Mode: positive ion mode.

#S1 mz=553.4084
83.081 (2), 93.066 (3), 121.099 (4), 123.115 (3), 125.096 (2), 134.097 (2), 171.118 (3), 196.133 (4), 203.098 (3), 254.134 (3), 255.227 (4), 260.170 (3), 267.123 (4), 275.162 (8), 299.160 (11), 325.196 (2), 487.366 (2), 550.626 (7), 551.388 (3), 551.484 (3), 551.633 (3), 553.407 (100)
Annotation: Small ions: 134.097 C9H12N+, 125.096 C8H13O+. Formula: undetermined. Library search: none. Retention 10.3 min.

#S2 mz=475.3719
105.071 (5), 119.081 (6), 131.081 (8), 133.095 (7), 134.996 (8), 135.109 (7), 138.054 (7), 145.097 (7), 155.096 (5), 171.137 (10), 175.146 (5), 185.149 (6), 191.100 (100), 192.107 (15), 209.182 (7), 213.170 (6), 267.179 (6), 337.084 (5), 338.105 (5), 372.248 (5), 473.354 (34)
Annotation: Small ions: 145.097 C6H13N2O2+, 131.081 C5H11N2O2+, 119.081 C4H11N2O2+. Formula: undetermined. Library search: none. Retention 10.4 min.

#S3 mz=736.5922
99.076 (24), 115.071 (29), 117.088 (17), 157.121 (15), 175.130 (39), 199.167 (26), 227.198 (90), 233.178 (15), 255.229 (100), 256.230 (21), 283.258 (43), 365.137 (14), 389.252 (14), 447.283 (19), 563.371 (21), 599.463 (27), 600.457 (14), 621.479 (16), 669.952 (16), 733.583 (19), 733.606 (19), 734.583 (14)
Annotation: Formula: undetermined. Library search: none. Retention 11.3 min.

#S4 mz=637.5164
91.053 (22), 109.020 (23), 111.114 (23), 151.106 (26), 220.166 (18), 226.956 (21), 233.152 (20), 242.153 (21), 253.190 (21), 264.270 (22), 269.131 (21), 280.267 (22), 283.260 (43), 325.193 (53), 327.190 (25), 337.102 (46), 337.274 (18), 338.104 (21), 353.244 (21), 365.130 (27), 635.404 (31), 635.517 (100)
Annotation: Best ion formula, uncertain: C40H70NaO4+. This scan alone may not settle the call. Retention 12.6 min.

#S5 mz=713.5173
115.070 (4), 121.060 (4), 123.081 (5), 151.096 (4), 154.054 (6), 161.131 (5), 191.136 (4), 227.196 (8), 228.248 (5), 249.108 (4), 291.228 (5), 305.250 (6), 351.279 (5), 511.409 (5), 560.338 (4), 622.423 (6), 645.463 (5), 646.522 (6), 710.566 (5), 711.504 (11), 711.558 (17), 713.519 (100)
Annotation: Best ion formula, uncertain: C38H74NaO10+. This ion alone may not settle the call. Retention 10.6 min.

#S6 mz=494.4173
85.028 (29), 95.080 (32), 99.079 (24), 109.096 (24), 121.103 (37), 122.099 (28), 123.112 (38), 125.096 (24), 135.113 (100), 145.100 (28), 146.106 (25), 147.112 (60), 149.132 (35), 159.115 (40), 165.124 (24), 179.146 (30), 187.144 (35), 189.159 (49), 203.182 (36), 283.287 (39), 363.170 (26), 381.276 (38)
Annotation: Small ions: 149.132 C11H17+, 147.112 C6H15N2O2+, 145.100 C11H13+, 125.096 C8H13O+, 85.028 C4H5O2+. Formula: undetermined. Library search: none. Retention 9.0 min.

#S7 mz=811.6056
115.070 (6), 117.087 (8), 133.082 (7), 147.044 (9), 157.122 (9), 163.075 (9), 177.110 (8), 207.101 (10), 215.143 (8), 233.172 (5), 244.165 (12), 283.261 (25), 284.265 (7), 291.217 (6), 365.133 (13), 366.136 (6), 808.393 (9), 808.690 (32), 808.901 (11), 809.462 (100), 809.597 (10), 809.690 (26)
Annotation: Best ion formula, uncertain: C45H88KO9+. This ion alone may not settle the call. Retention 10.0 min.

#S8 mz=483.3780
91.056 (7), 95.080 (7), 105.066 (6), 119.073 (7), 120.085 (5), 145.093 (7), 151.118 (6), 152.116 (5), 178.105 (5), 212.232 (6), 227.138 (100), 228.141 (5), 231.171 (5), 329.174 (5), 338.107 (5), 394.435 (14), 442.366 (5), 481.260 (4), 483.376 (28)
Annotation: Small ions: 105.066 C3H9N2O2+. Ranked ion formulas (unconfirmed): C27H51N2O5+, score 0.12. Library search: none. Retention 10.9 min.

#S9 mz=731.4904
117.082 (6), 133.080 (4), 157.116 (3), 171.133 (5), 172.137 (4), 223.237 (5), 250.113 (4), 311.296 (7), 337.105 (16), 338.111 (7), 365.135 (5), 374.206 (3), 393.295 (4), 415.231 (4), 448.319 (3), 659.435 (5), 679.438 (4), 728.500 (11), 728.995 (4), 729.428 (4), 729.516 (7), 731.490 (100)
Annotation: Formula: undetermined. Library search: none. Retention 9.1 min.

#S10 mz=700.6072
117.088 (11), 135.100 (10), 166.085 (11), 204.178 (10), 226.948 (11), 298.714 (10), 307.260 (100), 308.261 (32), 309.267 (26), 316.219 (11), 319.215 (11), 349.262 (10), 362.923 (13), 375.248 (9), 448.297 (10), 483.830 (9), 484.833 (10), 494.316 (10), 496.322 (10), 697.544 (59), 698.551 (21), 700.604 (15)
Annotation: Best ion formula, uncertain: C41H82NO7+. This scan alone may not settle the call. Retention 12.8 min.

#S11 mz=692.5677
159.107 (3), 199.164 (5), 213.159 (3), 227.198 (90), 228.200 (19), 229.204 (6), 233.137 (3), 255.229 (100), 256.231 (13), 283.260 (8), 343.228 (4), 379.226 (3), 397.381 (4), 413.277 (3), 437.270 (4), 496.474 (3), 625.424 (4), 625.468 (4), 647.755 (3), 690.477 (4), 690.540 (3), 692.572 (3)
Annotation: Ranked ion formulas (unconfirmed): C37H79N3O6P+, score 0.14. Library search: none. Retention 11.3 min.

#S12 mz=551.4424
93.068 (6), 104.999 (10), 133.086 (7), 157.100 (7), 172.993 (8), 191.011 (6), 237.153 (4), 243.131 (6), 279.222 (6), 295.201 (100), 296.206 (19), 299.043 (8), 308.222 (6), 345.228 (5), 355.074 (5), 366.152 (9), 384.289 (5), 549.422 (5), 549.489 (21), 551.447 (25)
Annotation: Small ions: 157.100 C12H13+, 133.086 C6H13O3+. Formula: undetermined. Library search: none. Retention 12.1 min.

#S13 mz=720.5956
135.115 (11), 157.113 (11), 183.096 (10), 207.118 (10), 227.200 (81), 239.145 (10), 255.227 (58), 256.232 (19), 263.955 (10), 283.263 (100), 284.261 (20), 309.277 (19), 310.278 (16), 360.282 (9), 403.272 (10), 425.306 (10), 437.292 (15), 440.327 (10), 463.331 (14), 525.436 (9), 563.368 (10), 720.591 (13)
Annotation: Best ion formula, uncertain: C40H82NO9+. Retention 12.3 min.

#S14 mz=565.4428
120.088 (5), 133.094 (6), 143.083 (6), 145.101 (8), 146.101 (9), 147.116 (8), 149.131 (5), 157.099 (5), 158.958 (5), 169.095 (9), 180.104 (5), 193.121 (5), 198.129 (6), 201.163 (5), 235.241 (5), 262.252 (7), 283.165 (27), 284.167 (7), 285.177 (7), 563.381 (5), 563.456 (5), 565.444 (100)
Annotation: Small ions: 147.116 C11H15+, 145.101 C11H13+. Formula: undetermined. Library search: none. Retention 11.7 min.

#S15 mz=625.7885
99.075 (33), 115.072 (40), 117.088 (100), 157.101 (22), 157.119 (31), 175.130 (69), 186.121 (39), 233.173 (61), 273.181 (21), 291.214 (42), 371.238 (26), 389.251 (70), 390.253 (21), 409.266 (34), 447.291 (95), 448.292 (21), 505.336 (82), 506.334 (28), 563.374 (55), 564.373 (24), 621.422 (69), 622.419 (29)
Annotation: Small ions: 157.101 C12H13+. Formula: undetermined. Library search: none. Retention 11.2 min.

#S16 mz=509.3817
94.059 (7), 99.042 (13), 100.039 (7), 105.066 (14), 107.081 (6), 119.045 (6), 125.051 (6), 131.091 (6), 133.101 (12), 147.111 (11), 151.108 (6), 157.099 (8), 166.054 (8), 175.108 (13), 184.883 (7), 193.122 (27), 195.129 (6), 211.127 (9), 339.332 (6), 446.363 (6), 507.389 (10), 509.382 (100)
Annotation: Small ions: 133.101 C10H13+, 107.081 C3H11N2O2+, 105.066 C3H9N2O2+, 100.039 C4H6NO2+. Formula: undetermined. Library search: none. Retention 10.3 min.

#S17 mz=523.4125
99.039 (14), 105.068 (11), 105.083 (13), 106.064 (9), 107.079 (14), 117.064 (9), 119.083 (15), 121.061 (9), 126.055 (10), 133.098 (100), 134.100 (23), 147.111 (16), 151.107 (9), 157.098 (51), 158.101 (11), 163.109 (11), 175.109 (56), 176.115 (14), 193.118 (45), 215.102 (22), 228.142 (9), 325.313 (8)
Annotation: Small ions: 151.107 C5H15N2O3+, 126.055 C6H8NO2+, 106.064 C7H8N+. Formula: undetermined. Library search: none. Retention 11.4 min.

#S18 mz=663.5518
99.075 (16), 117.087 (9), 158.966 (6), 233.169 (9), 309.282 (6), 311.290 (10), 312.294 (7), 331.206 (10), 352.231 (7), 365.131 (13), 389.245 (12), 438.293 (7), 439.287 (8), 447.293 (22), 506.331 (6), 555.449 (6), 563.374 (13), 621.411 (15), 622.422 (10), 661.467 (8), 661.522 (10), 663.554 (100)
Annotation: Best ion formula, uncertain: C41H75O6+. This scan alone may not settle the call. Retention 12.4 min.

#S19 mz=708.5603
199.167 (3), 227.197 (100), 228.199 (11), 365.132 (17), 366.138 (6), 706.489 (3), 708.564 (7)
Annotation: Best ion formula, uncertain: C38H78NO10+. This spectrum alone may not be enough to confirm it. Much of the strong signal is not assigned to this ion. Retention 10.6 min.

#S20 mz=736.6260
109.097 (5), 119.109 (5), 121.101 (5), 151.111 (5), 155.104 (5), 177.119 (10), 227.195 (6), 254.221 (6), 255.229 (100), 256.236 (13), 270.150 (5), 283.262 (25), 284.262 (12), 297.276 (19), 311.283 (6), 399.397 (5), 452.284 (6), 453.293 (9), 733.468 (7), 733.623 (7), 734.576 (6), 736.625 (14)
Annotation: Small ions: 151.111 C10H15O+, 121.101 C9H13+. Formula: undetermined. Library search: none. Retention 12.1 min.

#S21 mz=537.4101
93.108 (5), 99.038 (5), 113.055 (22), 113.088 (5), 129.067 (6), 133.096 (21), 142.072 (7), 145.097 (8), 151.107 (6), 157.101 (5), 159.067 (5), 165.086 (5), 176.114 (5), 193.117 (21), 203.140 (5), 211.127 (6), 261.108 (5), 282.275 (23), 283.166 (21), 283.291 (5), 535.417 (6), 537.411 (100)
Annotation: Small ions: 157.101 C12H13+, 151.107 C5H15N2O3+, 145.097 C6H13N2O2+. Formula: undetermined. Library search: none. Retention 10.9 min.

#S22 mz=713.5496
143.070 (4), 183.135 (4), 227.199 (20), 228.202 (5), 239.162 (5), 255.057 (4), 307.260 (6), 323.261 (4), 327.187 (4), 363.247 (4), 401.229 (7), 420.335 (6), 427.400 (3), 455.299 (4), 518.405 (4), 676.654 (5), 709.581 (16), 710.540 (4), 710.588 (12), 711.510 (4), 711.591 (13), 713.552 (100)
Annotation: Small ions: 143.070 C7H11O3+. Formula: undetermined. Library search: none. Retention 11.2 min.

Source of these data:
Sample origin: Homo sapiens
Acquired on: maXis
Study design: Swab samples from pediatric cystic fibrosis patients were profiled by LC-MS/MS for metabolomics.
Method: maXis LC-MS/MS
Clinical group: pediatric cystic fibrosis
Title: Pediatric CF samples
Accession: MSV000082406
